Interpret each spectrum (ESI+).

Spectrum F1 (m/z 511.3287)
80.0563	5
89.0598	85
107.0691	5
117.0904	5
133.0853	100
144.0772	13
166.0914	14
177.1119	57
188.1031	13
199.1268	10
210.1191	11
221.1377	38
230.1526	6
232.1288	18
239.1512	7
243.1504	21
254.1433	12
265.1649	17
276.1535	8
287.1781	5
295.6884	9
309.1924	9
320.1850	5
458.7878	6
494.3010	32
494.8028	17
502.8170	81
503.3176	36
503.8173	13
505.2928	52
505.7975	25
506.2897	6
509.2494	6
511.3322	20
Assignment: Precursor loses NH3 to 494.3010. Fragments with one fitting formula: 89.0598 C4H9O2+. Commonly read as 89.0598 (polyethylene glycol unit), though other structures fit. Observed at 164 s.

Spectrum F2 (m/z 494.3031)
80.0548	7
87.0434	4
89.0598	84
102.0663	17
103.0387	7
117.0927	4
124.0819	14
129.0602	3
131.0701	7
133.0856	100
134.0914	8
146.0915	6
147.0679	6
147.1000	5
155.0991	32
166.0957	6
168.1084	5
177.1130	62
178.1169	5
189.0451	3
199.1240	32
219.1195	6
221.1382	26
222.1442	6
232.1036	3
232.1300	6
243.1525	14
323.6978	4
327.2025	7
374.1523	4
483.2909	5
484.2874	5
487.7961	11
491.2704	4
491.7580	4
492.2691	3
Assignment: Fragments with one fitting formula: 146.0915 C5H12N3O2+, 103.0387 C4H7O3+, 89.0598 C4H9O2+. Commonly read as 89.0598 (polyethylene glycol unit), though other structures fit. Observed at 164 s.

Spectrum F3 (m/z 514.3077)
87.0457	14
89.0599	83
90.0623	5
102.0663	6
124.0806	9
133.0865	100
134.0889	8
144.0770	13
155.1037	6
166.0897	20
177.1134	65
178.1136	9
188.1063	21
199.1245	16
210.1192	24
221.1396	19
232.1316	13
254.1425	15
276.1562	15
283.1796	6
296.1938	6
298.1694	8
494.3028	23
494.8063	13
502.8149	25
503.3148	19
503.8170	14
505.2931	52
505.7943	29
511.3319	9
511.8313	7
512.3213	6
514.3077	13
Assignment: Precursor loses HF to 494.3028. Fragments with one fitting formula: 89.0599 C4H9O2+. Commonly read as 89.0599 (polyethylene glycol unit), though other structures fit. Observed at 164 s.

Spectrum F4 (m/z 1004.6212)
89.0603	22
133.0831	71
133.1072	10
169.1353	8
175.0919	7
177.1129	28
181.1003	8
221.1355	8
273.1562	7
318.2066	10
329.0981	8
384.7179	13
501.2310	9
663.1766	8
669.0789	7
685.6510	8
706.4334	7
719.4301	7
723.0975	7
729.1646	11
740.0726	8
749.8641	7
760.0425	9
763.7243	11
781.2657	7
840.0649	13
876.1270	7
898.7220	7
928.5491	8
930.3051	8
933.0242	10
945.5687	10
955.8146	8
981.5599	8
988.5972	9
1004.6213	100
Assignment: Tentative composition C44H94NO23+. Observed at 164 s.

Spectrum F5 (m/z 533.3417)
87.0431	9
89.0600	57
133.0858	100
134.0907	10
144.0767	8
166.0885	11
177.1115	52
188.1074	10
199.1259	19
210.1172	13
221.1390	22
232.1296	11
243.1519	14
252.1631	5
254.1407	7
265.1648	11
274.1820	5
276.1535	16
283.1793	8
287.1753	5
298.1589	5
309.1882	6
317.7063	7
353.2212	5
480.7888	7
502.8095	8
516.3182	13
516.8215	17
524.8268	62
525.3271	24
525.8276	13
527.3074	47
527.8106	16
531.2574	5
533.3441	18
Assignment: Fragments with one fitting formula: 89.0600 C4H9O2+, 87.0431 C4H7O2+. Commonly read as 89.0600 (polyethylene glycol unit), though other structures fit. Observed at 165 s.

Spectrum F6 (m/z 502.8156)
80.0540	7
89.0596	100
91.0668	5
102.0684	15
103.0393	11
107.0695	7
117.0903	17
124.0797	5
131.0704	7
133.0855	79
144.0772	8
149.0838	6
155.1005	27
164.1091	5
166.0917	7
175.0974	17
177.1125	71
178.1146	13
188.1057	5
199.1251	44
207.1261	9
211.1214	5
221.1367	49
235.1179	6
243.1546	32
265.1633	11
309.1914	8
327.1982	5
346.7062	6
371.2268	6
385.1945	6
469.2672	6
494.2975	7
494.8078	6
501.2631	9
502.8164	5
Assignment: Fragments with one fitting formula: 131.0704 C6H11O3+, 107.0695 C4H11O3+, 103.0393 C4H7O3+, 89.0596 C4H9O2+. Commonly read as 89.0596 (polyethylene glycol unit), though other structures fit. Observed at 165 s.

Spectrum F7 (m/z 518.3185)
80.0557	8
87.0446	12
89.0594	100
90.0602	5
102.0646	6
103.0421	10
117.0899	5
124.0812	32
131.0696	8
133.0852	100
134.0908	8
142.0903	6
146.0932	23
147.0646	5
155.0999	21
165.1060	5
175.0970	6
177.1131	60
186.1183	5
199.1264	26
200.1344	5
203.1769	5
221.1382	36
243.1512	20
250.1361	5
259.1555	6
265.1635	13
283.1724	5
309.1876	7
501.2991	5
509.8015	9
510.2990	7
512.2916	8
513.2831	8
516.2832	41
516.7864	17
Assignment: Fragments with one fitting formula: 89.0594 C4H9O2+, 87.0446 C4H7O2+. Commonly read as 89.0594 (polyethylene glycol unit), though other structures fit. Observed at 165 s.

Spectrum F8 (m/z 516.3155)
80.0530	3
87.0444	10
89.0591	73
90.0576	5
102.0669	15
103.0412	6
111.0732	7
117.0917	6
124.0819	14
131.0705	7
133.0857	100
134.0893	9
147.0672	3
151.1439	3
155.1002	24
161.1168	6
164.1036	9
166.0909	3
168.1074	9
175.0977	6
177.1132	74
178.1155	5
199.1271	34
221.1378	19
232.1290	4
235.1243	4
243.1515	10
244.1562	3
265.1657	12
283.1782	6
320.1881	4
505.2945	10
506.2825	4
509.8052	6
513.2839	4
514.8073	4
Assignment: Fragments with one fitting formula: 131.0705 C6H11O3+, 117.0917 C6H13O2+, 89.0591 C4H9O2+, 87.0444 C4H7O2+. Commonly read as 89.0591 (polyethylene glycol unit), though other structures fit. Observed at 166 s.

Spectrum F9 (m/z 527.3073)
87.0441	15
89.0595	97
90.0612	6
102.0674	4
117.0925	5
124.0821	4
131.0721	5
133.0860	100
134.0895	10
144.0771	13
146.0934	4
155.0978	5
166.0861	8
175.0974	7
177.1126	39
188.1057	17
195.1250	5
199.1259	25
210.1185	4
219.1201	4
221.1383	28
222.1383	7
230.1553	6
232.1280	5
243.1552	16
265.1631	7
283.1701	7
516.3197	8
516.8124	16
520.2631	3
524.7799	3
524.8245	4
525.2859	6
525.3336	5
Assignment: Fragments with one fitting formula: 89.0595 C4H9O2+, 87.0441 C4H7O2+. Commonly read as 89.0595 (polyethylene glycol unit), though other structures fit. Observed at 166 s.

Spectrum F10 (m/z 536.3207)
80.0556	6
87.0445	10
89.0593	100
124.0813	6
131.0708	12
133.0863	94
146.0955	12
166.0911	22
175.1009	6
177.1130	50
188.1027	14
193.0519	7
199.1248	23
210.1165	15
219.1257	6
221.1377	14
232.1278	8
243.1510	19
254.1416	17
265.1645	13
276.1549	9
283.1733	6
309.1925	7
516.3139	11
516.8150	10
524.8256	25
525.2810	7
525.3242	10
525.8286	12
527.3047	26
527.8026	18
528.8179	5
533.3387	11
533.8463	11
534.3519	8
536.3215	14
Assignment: Precursor loses HF to 516.3139. Fragments with one fitting formula: 146.0955 C10H12N+, 131.0708 C6H11O3+, 89.0593 C4H9O2+, 87.0445 C4H7O2+. Commonly read as 89.0593 (polyethylene glycol unit), though other structures fit. Observed at 167 s.

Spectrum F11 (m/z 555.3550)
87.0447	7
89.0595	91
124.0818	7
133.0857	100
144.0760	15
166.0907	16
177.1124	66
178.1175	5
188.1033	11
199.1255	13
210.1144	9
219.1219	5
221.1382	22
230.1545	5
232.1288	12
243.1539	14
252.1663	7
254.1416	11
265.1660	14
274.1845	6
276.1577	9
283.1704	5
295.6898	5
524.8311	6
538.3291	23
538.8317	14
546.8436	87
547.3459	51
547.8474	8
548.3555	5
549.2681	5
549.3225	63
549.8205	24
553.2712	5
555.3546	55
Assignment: Precursor loses NH3 to 538.3291. Fragments with one fitting formula: 144.0760 C5H10N3O2+, 89.0595 C4H9O2+, 87.0447 C4H7O2+. Commonly read as 89.0595 (polyethylene glycol unit), though other structures fit. Observed at 167 s.

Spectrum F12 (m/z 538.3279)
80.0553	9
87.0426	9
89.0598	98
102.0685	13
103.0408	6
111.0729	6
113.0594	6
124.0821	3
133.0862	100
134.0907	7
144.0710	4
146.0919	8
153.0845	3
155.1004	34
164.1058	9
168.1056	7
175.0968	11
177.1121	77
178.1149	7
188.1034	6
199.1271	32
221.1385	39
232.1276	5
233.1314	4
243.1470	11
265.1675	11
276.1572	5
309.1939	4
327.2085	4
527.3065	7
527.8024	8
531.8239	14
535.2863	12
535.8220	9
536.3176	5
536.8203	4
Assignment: Fragments with one fitting formula: 89.0598 C4H9O2+. Commonly read as 89.0598 (polyethylene glycol unit), though other structures fit. Observed at 167 s.

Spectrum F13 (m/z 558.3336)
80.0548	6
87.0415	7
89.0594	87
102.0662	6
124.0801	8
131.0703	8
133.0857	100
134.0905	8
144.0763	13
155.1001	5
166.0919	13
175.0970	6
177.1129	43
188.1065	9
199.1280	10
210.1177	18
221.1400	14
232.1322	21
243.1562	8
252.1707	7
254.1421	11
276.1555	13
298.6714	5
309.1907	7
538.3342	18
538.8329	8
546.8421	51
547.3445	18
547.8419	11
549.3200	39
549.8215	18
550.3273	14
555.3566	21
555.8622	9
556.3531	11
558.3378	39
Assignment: Fragments with one fitting formula: 131.0703 C6H11O3+, 89.0594 C4H9O2+. Commonly read as 89.0594 (polyethylene glycol unit), though other structures fit. Observed at 167 s.

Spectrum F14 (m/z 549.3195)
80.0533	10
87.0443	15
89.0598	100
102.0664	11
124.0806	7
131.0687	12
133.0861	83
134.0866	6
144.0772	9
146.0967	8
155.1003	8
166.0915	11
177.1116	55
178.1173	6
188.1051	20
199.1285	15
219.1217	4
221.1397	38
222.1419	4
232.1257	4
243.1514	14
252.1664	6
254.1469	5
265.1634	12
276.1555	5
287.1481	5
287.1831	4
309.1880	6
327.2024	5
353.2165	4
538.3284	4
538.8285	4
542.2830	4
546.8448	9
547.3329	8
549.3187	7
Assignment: Fragments with one fitting formula: 146.0967 C10H12N+, 89.0598 C4H9O2+, 87.0443 C4H7O2+. Commonly read as 89.0598 (polyethylene glycol unit), though other structures fit. Observed at 168 s.

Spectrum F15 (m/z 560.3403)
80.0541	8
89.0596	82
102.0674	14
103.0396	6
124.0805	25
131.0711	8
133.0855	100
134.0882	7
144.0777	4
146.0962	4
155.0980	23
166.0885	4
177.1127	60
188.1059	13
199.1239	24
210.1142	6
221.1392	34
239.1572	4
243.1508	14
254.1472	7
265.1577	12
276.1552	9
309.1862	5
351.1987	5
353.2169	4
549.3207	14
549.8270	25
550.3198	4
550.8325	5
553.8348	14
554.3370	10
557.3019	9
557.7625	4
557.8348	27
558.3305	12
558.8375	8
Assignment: Fragments with one fitting formula: 103.0396 C4H7O3+, 89.0596 C4H9O2+. Commonly read as 89.0596 (polyethylene glycol unit), though other structures fit. Observed at 169 s.

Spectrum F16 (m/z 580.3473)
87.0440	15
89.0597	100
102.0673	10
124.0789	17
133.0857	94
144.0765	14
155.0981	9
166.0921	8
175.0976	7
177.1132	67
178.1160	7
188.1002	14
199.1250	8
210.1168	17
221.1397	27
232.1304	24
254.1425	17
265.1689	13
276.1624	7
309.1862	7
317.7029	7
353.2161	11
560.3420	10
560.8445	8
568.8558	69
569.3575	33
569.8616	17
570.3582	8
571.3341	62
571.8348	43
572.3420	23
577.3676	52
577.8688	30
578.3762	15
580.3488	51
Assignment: Precursor loses HF to 560.3420. Fragments with one fitting formula: 89.0597 C4H9O2+, 87.0440 C4H7O2+. Commonly read as 89.0597 (polyethylene glycol unit), though other structures fit. Observed at 170 s.

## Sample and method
Organism or sample type: Homo sapiens
Instrument: maXis
Study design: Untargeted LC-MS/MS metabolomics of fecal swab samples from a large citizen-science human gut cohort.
Clinical group: unhealthy (not otherwise specified)
Extract: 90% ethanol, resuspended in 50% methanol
Material: feces
Study: AmericanGut3K dataset
Keywords: Fecal
Accession: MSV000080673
